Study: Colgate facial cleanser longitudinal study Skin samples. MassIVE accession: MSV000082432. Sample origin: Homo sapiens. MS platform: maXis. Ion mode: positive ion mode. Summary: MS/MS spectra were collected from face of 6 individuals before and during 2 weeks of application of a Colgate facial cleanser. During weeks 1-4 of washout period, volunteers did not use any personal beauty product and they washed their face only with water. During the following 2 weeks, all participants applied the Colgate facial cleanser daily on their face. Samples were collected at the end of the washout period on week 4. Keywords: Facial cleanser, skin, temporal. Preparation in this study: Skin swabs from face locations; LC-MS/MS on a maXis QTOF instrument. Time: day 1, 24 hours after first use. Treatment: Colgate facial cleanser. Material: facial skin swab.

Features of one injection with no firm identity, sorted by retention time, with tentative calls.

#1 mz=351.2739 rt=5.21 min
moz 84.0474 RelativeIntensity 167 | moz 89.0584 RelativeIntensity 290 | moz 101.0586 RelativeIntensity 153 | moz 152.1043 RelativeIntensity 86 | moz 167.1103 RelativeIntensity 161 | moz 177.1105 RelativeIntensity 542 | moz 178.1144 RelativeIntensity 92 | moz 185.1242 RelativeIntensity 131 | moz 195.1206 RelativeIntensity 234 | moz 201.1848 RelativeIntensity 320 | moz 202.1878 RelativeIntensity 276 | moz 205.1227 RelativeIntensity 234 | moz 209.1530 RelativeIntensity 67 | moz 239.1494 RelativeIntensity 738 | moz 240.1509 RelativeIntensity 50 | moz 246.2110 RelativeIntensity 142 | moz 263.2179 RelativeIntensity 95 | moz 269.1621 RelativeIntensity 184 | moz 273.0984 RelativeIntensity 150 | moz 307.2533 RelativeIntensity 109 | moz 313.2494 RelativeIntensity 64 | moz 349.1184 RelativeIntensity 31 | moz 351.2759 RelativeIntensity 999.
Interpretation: Tentative composition C18H39O6+.

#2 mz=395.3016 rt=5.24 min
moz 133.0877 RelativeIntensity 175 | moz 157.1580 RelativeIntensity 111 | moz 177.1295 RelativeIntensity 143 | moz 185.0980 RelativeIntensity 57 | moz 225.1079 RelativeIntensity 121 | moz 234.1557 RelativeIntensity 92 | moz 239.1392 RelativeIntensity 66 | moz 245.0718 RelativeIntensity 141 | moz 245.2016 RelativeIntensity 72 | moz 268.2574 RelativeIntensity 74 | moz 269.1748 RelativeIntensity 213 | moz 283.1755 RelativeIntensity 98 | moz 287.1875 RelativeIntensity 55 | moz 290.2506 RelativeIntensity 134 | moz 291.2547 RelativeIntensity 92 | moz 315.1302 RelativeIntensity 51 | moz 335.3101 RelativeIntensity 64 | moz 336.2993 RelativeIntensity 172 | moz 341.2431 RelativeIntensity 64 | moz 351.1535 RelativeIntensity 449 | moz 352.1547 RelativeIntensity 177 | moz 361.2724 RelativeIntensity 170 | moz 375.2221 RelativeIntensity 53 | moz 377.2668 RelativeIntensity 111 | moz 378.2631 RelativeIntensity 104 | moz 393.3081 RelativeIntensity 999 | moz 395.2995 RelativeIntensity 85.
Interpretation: Tentative composition C20H43O7+. A better scan would help confirm this. Much of the strong signal is not assigned to this ion.

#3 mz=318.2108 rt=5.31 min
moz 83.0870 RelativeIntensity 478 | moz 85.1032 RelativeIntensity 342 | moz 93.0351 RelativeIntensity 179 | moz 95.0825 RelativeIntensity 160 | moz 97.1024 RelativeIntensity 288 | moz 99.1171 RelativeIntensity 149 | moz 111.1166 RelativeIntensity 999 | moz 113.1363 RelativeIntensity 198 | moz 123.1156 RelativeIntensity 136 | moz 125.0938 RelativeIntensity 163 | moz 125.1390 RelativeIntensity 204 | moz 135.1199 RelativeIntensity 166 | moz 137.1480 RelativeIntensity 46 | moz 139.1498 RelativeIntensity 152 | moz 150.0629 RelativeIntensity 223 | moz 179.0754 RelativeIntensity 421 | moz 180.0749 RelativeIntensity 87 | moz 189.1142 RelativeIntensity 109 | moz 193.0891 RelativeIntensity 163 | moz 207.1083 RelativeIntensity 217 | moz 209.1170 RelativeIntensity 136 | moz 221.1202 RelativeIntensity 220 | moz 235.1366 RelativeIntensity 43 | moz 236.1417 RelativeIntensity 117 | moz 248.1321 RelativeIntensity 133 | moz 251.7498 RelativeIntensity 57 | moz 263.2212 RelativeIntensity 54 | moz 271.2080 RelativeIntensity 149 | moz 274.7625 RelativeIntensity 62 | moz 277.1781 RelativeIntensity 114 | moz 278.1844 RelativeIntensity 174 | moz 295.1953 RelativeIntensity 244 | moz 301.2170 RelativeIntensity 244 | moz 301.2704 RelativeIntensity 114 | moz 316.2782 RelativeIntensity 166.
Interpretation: Tentative composition C16H32NO3S+. A better scan would help confirm this. Much of the strong signal is not assigned to this ion.
